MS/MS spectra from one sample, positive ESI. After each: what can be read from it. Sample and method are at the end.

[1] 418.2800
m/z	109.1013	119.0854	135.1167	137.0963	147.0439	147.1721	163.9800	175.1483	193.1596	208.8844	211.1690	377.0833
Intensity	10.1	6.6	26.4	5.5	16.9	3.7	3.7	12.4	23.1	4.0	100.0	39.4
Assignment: Likely formula C21H36O7 ([M+NH4]+, ion C21H40NO7+). Elutes at 289 s.
Fragment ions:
- 211.1690 = C13H23O2+
- 193.1596 = C13H21O+
- 175.1483 = C13H19+
- 147.0439 = C9H7O2+
- 137.0963 = C9H13O+
- 135.1167 = C10H15+
- 119.0854 = C9H11+
- 109.1013 = C8H13+

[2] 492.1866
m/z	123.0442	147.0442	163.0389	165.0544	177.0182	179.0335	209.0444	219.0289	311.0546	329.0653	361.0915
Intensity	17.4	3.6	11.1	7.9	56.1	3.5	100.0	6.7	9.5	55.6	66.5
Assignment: Best ion formula, uncertain: C24H30NO10+. Elutes at 251 s.
Fragment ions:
- 361.0915 = C18H17O8+
- 329.0653 = C17H13O7+
- 219.0289 = C11H7O5+
- 209.0444 = C10H9O5+
- 177.0182 = C9H5O4+
- 165.0544 = C9H9O3+
- 163.0389 = C9H7O3+
- 123.0442 = C7H7O2+

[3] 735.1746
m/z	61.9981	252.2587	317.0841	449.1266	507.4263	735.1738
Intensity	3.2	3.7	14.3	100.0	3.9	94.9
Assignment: Likely formula C31H36O19 ([M+Na]+, ion C31H36NaO19+). Elutes at 251 s.
Fragment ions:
- 735.1738 = C31H36NaO19+ (precursor)
- 449.1266 = C16H26NaO13+
- 317.0841 = C11H18NaO9+
Candidates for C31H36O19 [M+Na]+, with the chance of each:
- 30% Primflasine, O=c1c(OC2OC(CO)C(OC3OC(CO)C(O)C3OC3OCC(O)C(O)C3O)C(O)C2O)c(-c2ccc(O)cc2)oc2cc(O)cc(O)c12
- 3% O=c1c(OC2OCC(O)C(O)C2OC2OCC(O)C(O)C2OC2OC(CO)C(O)C(O)C2O)c(-c2ccc(O)cc2)oc2cc(O)cc(O)c12
- 67% none of these

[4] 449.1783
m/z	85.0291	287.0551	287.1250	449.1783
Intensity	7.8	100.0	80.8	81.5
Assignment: Likely formula C21H30O9 ([M+Na]+, ion C21H30NaO9+). Elutes at 278 s.

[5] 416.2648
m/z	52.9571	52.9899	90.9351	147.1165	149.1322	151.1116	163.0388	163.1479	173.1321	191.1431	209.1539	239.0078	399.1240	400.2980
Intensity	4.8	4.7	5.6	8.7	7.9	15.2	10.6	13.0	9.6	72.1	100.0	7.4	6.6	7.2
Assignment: Likely formula C21H34O7 ([M+NH4]+, ion C21H38NO7+). Elutes at 285 s.
Fragment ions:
- 209.1539 = C13H21O2+
- 191.1431 = C13H19O+
- 173.1321 = C13H17+
- 163.1479 = C12H19+
- 163.0388 = C9H7O3+
- 151.1116 = C10H15O+
- 149.1322 = C11H17+
- 147.1165 = C11H15+

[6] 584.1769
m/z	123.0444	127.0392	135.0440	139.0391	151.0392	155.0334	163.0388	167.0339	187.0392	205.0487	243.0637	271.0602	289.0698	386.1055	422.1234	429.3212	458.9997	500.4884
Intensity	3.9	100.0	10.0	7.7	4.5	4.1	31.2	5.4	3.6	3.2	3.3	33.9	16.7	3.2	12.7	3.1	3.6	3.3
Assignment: Low-mass fragments fit 139.0391 C7H7O3+, 127.0392 C6H7O3+. Elutes at 288 s.

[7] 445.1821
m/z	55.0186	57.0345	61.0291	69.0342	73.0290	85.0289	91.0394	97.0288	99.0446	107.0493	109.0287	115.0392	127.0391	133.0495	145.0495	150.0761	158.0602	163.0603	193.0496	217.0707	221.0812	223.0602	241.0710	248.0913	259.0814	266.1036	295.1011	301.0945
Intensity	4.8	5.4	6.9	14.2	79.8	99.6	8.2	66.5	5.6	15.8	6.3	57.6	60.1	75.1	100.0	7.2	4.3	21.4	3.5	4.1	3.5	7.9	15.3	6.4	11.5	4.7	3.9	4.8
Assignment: Tentatively Vicianin, N#CC(OC1OC(COC2OCC(O)C(O)C2O)C(O)C(O)C1O)c1ccccc1 or a related isomer (C19H25NO10, [M+NH4]+). Elutes at 261 s.
Fragment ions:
- 266.1036 = C13H16NO5+
- 259.0814 = C11H15O7+
- 248.0913 = C13H14NO4+
- 241.0710 = C11H13O6+
- 223.0602 = C11H11O5+
- 217.0707 = C9H13O6+
- 163.0603 = C6H11O5+
- 158.0602 = C10H8NO+
- 150.0761 = C5H12NO4+
- 145.0495 = C6H9O4+
- 133.0495 = C5H9O4+
- 127.0391 = C6H7O3+
- 115.0392 = C5H7O3+
- 109.0287 = C6H5O2+
- 107.0493 = C7H7O+
- 99.0446 = C5H7O2+
- 97.0288 = C5H5O2+
- 91.0394 = C3H7O3+
- 85.0289 = C4H5O2+
- 73.0290 = C3H5O2+
- 69.0342 = C4H5O+
- 61.0291 = C2H5O2+
- 57.0345 = C3H5O+
- 55.0186 = C3H3O+
Candidates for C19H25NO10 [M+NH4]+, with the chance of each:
- 38% Vicianin, N#CC(OC1OC(COC2OCC(O)C(O)C2O)C(O)C(O)C1O)c1ccccc1
- 4% N#CCc1ccc(OC2OC(COC3OCC(O)C(O)C3O)C(O)C(O)C2O)cc1 (in silico)
- 58% none of these

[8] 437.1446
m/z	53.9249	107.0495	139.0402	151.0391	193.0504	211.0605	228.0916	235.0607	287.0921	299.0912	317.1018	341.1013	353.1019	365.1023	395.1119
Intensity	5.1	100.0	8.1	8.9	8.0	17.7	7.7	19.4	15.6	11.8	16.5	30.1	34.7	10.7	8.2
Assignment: Likely Nothofagin, O=C(CCc1ccc(O)cc1)c1c(O)cc(O)c(C2OC(CO)C(O)C(O)C2O)c1O or a close isomer (C21H24O10, [M+H]+). Likely class: Linear 1,3-diarylpropanoids. Elutes at 282 s.
Fragment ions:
- 365.1023 = C21H17O6+ loss of H8O4
- 353.1019 = C20H17O6+ loss of CH8O4
- 317.1018 = C17H17O6+
- 299.0912 = C17H15O5+
- 287.0921 = C16H15O5+
- 235.0607 = C12H11O5+
- 211.0605 = C10H11O5+
- 193.0504 = C10H9O4+
- 151.0391 = C8H7O3+
- 139.0402 = C7H7O3+
- 107.0495 = C7H7O+
Candidates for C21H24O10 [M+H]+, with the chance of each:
- 46% Nothofagin, O=C(CCc1ccc(O)cc1)c1c(O)cc(O)c(C2OC(CO)C(O)C(O)C2O)c1O
- 3% Phloridzin, O=C(CCc1ccc(O)cc1)c1c(O)cc(O)cc1OC1OC(CO)C(O)C(O)C1O
- 51% none of these

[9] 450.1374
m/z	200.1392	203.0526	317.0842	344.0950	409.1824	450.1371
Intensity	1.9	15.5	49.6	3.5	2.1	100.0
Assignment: Best ion formula, uncertain: C19H25NNaO10+. Another ion of the same compound would help confirm this. Elutes at 260 s.
Fragment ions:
- 450.1371 = C19H25NNaO10+ (precursor)
- 344.0950 = C12H19NNaO9+
- 317.0842 = C11H18NaO9+
- 203.0526 = C6H12NaO6+

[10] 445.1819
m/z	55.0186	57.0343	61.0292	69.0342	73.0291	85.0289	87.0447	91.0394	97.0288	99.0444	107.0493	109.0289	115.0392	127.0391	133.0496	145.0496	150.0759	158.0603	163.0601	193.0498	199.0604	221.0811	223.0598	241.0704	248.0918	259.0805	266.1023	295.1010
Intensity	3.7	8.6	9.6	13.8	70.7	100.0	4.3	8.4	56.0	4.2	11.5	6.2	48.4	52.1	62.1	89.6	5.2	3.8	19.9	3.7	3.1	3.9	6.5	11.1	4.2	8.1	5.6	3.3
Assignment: Tentatively Vicianin, N#CC(OC1OC(COC2OCC(O)C(O)C2O)C(O)C(O)C1O)c1ccccc1 or a related isomer (C19H25NO10, [M+NH4]+). Elutes at 260 s.
Fragment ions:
- 266.1023 = C13H16NO5+
- 248.0918 = C13H14NO4+
- 241.0704 = C11H13O6+
- 223.0598 = C11H11O5+
- 163.0601 = C6H11O5+
- 150.0759 = C5H12NO4+
- 145.0496 = C6H9O4+
- 133.0496 = C5H9O4+
- 127.0391 = C6H7O3+
- 115.0392 = C5H7O3+
- 109.0289 = C6H5O2+
- 107.0493 = C7H7O+
- 99.0444 = C5H7O2+
- 97.0288 = C5H5O2+
- 91.0394 = C3H7O3+
- 87.0447 = C4H7O2+
- 85.0289 = C4H5O2+
- 73.0291 = C3H5O2+
- 69.0342 = C4H5O+
- 61.0292 = C2H5O2+
- 57.0343 = C3H5O+
Candidates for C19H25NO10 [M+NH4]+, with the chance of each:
- 38% Vicianin, N#CC(OC1OC(COC2OCC(O)C(O)C2O)C(O)C(O)C1O)c1ccccc1
- 4% N#CCc1ccc(OC2OC(COC3OCC(O)C(O)C3O)C(O)C(O)C2O)cc1 (in silico)
- 58% none of these

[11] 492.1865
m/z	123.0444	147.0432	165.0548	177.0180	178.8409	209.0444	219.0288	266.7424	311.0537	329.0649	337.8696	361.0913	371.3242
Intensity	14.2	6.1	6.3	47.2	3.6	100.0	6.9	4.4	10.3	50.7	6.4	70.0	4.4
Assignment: Best ion formula, uncertain: C24H30NO10+. Elutes at 249 s.
Fragment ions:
- 219.0288 = C11H7O5+
- 209.0444 = C10H9O5+
- 177.0180 = C9H5O4+
- 165.0548 = C9H9O3+
- 123.0444 = C7H7O2+

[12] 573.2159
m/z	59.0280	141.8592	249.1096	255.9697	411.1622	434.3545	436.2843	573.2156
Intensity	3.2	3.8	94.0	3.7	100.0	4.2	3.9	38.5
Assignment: Best ion formula, uncertain: C24H38NaO14+. Elutes at 264 s.
Fragment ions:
- 573.2156 = C24H38NaO14+ (precursor)
- 411.1622 = C18H28NaO9+
- 249.1096 = C12H18NaO4+
Candidates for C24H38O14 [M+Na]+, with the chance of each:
- 11% CC=CC(CC1C(=O)CCC1CC(=O)O)OC1OC(CO)C(OC2OC(CO)C(O)C(O)C2O)C(O)C1O
- 89% none of these

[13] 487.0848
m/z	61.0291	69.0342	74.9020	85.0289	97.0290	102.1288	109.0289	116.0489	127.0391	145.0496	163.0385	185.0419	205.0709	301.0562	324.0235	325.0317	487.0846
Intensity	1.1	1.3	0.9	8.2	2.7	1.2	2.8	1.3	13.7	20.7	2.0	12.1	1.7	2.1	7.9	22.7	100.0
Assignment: Tentatively Hyperoside, O=c1c(OC2OC(CO)C(O)C(O)C2O)c(-c2ccc(O)c(O)c2)oc2cc(O)cc(O)c12 or a related isomer (C21H20O12, [M+Na]+). Elutes at 273 s.
Fragment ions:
- 487.0846 = C21H20NaO12+ (precursor)
- 325.0317 = C15H10NaO7+
- 301.0562 = C12H13O9+
- 205.0709 = C8H13O6+
- 185.0419 = C6H10NaO5+
- 163.0385 = C9H7O3+
- 145.0496 = C6H9O4+
- 127.0391 = C6H7O3+
- 109.0289 = C6H5O2+
- 97.0290 = C5H5O2+
- 85.0289 = C4H5O2+
- 69.0342 = C4H5O+
- 61.0291 = C2H5O2+
Candidates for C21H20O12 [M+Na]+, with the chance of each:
- 13% Hyperoside, O=c1c(OC2OC(CO)C(O)C(O)C2O)c(-c2ccc(O)c(O)c2)oc2cc(O)cc(O)c12
- 3% Isoquercitroside, O=c1c(OC2OC(C(O)CO)C(O)C2O)c(-c2ccc(O)c(O)c2)oc2cc(O)cc(O)c12
- 3% 2'-(beta-Glucopyranosyloxy)-3,5,6',7-tetrahydroxyflavone, O=c1c(O)c(-c2c(O)cccc2OC2OC(CO)C(O)C(O)C2O)oc2cc(O)cc(O)c12
- 81% none of these

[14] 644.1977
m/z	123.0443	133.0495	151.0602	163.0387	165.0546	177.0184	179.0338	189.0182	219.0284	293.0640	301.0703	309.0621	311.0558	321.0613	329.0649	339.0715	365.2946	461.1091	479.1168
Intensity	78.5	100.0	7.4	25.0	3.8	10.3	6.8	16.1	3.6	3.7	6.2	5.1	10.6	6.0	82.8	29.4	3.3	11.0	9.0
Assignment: Low-mass fragments fit 151.0602 C5H11O5+, 133.0495 C5H9O4+, 123.0443 C7H7O2+. Elutes at 251 s.

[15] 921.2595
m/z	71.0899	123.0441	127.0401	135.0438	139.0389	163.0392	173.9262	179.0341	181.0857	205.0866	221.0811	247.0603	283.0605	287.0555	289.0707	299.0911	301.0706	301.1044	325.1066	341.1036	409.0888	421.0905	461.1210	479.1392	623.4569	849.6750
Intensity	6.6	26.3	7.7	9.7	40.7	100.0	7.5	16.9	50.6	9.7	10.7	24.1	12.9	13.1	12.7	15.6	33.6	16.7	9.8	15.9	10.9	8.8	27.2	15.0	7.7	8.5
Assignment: Low-mass fragments fit 139.0389 C7H7O3+, 123.0441 C7H7O2+. Elutes at 294 s.

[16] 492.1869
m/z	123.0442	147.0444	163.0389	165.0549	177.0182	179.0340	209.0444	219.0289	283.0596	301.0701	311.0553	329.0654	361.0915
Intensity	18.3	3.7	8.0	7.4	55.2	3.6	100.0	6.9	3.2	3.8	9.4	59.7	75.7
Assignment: Best ion formula, uncertain: C24H30NO10+. Elutes at 248 s.
Fragment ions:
- 361.0915 = C18H17O8+
- 329.0654 = C17H13O7+
- 219.0289 = C11H7O5+
- 209.0444 = C10H9O5+
- 177.0182 = C9H5O4+
- 165.0549 = C9H9O3+
- 163.0389 = C9H7O3+
- 123.0442 = C7H7O2+

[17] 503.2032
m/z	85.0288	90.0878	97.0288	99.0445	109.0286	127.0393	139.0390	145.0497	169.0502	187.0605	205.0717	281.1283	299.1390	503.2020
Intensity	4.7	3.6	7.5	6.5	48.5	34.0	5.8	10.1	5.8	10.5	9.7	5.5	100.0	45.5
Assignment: Tentative formulas, best first: C25H31N2O9+, score 0.26. Low-mass fragments fit 169.0502 C8H9O4+, 145.0497 C6H9O4+, 139.0390 C7H7O3+, 127.0393 C6H7O3+, 109.0286 C6H5O2+, 99.0445 C5H7O2+, 97.0288 C5H5O2+. Elutes at 285 s.

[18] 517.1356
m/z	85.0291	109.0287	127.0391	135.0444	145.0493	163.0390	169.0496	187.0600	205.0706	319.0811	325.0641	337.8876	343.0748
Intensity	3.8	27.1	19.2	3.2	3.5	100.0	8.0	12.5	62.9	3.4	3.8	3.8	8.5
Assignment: Likely formula C25H24O12 ([M+H]+, ion C25H25O12+). Elutes at 284 s.
Fragment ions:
- 205.0706 = C8H13O6+
- 187.0600 = C8H11O5+
- 169.0496 = C8H9O4+
- 163.0390 = C9H7O3+
- 127.0391 = C6H7O3+
- 109.0287 = C6H5O2+

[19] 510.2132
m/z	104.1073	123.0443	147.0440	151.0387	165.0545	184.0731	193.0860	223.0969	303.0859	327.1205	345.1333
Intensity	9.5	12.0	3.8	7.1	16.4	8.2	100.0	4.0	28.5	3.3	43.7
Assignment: Best ion formula, uncertain: C28H32NO8+. A better scan would help confirm this. Elutes at 286 s.
Fragment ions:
- 345.1333 = C19H21O6+
- 223.0969 = C12H15O4+
- 193.0860 = C11H13O3+
- 165.0545 = C9H9O3+
- 151.0387 = C8H7O3+
- 123.0443 = C7H7O2+
- 104.1073 = C5H14NO+

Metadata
Sample origin: Prunus africana
Mass spectrometer: Orbitrap Fusion
Setting: botanical garden, adult live plants
Material: leaf
Dataset: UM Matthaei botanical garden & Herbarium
